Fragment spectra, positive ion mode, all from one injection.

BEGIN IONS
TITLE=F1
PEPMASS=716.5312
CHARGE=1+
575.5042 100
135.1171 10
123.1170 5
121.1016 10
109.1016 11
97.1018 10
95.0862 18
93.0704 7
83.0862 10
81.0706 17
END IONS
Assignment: Candidate ion formulas, none certain: C39H74NO10+, score 0.80. Under C39H74NO10+: fragments: 575.5042 C37H67O4+, 135.1171 C10H15+, 123.1170 C9H15+, 121.1016 C9H13+, 109.1016 C8H13+, 97.1018 C7H13+, 95.0862 C7H11+, 93.0704 C7H9+, 83.0862 C6H11+, 81.0706 C6H9+. Elutes at 402 s.

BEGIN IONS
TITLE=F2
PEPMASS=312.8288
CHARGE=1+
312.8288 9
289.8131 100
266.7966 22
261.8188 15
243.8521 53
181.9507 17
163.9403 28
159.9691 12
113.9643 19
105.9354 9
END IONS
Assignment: Reads as inorganic or metal-containing ion. (p = 0.80). Elutes at 541 s.

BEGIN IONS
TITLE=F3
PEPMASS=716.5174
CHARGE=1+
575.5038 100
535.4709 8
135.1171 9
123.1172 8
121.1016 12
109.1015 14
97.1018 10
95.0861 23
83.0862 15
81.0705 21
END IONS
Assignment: Fragments with one fitting formula: 135.1171 C10H15+, 123.1172 C9H15+, 121.1016 C9H13+, 109.1015 C8H13+, 97.1018 C7H13+, 95.0861 C7H11+, 83.0862 C6H11+, 81.0705 C6H9+. Elutes at 441 s.

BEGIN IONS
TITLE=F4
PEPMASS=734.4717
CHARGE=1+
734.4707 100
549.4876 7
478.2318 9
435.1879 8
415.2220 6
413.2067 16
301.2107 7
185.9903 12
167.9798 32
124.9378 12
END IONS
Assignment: No confident match or formula. Elutes at 523 s.

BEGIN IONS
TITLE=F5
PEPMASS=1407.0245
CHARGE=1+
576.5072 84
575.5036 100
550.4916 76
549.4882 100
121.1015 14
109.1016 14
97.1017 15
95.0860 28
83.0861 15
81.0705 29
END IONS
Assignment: Fragments with one fitting formula: 121.1015 C9H13+, 109.1016 C8H13+, 97.1017 C7H13+, 95.0860 C7H11+, 83.0861 C6H11+, 81.0705 C6H9+. Elutes at 525 s.

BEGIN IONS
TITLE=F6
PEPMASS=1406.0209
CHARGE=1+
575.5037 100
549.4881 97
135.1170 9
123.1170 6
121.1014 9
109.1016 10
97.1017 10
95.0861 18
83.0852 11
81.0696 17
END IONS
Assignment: The ion is C74H148N2NaO16P2+. This ion alone may not settle the call. Much of the strong signal is not assigned to this ion. Elutes at 501 s.

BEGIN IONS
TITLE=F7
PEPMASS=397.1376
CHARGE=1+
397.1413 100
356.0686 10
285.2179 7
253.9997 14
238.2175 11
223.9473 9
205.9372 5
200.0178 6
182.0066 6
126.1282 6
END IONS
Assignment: Fragments with one fitting formula: 126.1282 C8H16N+. Elutes at 393 s.

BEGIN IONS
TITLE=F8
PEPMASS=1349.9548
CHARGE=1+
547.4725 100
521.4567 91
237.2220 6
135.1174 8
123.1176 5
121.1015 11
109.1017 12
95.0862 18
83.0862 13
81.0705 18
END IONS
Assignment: The ion is C70H140N2NaO16P2+. This ion alone may not settle the call. Much of the strong signal is not assigned to this ion. Elutes at 404 s.

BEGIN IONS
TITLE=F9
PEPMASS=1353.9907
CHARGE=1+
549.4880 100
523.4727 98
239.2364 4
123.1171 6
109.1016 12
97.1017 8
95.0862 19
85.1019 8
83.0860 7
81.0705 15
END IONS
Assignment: Fragments with one fitting formula: 123.1171 C9H15+, 109.1016 C8H13+, 97.1017 C7H13+, 95.0862 C7H11+, 85.1019 C6H13+, 83.0860 C6H11+, 81.0705 C6H9+. Elutes at 489 s.

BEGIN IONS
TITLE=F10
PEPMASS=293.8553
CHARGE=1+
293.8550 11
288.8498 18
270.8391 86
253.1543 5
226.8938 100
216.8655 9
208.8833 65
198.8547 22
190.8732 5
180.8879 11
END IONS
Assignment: Reads as inorganic or metal-containing ion. (p = 0.80). Elutes at 720 s.

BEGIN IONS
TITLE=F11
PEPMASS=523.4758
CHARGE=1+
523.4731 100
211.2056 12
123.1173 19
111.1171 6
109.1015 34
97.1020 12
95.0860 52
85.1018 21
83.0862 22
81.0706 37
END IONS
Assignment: Fragments with one fitting formula: 123.1173 C9H15+, 111.1171 C8H15+, 109.1015 C8H13+, 95.0860 C7H11+, 85.1018 C6H13+, 83.0862 C6H11+, 81.0706 C6H9+. Elutes at 491 s.

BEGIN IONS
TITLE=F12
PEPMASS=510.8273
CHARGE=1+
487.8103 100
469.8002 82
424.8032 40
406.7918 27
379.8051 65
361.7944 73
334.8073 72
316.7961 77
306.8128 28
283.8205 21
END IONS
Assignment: Reads as inorganic or metal-containing ion. (p = 0.80). Elutes at 472 s.

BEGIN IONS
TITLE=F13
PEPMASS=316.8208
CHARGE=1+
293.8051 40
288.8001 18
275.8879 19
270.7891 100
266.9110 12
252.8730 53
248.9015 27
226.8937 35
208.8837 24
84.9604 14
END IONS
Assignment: Reads as inorganic or metal-containing ion. (p = 0.80). Elutes at 586 s.

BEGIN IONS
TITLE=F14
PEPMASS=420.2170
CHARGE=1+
384.1219 17
379.1324 12
253.0859 100 C16H13O3+
235.0751 24 C16H11O2+
218.0741 13
207.0806 22 C15H11O+
194.0736 8
193.0648 26 C14H9O+
105.0702 17 C8H9+
105.0337 21 C7H5O+
END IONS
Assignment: Ion formula probably C26H30NO4+. (p = 0.58). Elutes at 388 s.

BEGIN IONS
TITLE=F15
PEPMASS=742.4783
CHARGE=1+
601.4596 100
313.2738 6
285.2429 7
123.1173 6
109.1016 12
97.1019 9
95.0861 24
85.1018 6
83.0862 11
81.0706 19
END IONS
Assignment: Mass differences fit C2H8NO4P to 601.4596. Fragments with one fitting formula: 123.1173 C9H15+, 109.1016 C8H13+, 97.1019 C7H13+, 95.0861 C7H11+, 85.1018 C6H13+, 83.0862 C6H11+, 81.0706 C6H9+. Elutes at 479 s.

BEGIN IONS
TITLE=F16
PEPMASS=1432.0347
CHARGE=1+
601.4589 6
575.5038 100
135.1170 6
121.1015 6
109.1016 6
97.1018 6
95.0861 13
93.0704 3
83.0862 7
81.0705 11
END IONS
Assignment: Ion formula probably C78H149N2O16P2+. This ion alone may not settle the call. Much of the strong signal is not assigned to this ion. Elutes at 528 s.

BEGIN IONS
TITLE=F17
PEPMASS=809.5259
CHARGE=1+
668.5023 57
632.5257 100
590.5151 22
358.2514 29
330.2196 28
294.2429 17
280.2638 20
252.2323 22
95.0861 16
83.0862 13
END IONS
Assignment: Fragments with one fitting formula: 95.0861 C7H11+, 83.0862 C6H11+. Elutes at 528 s.

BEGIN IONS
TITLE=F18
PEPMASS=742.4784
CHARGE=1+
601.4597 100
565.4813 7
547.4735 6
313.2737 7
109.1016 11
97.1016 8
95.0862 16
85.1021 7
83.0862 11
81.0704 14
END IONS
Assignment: Mass differences fit C2H8NO4P to 601.4597. Fragments with one fitting formula: 109.1016 C8H13+, 97.1016 C7H13+, 95.0862 C7H11+, 83.0862 C6H11+, 81.0704 C6H9+. Elutes at 533 s.

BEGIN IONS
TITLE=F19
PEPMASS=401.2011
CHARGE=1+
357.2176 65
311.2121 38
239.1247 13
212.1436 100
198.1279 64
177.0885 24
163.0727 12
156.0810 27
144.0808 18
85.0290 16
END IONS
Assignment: Fragments with one fitting formula: 156.0810 C11H10N+, 144.0808 C10H10N+, 85.0290 C4H5O2+. Elutes at 369 s.

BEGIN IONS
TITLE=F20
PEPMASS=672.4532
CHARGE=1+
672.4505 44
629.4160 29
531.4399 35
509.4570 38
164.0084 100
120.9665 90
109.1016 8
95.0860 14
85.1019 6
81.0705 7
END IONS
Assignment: Fragments with one fitting formula: 109.1016 C8H13+, 95.0860 C7H11+, 85.1019 C6H13+, 81.0705 C6H9+. Elutes at 438 s.

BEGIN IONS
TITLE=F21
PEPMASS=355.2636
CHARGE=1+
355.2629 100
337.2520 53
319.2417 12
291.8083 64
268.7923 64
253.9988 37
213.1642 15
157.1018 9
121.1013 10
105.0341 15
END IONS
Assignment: Likely formula C24H38O4 ([M+H-2H2O]+, ion C24H35O2+). Elutes at 385 s.

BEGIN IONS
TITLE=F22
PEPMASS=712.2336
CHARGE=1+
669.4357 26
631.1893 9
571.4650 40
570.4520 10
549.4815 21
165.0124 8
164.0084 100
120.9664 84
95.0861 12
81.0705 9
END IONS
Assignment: Fragments with one fitting formula: 95.0861 C7H11+, 81.0705 C6H9+. Elutes at 408 s.

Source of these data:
Sample origin: Alteromonas
Mass spectrometer: Q Exactive
Preparation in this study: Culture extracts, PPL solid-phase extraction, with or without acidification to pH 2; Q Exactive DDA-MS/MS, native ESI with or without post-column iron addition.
Sample metadata: genotype: wild type; medium: iron-free medium; extract: PPL SPE, not acidified; method: native ESI with post-column iron addition
Study: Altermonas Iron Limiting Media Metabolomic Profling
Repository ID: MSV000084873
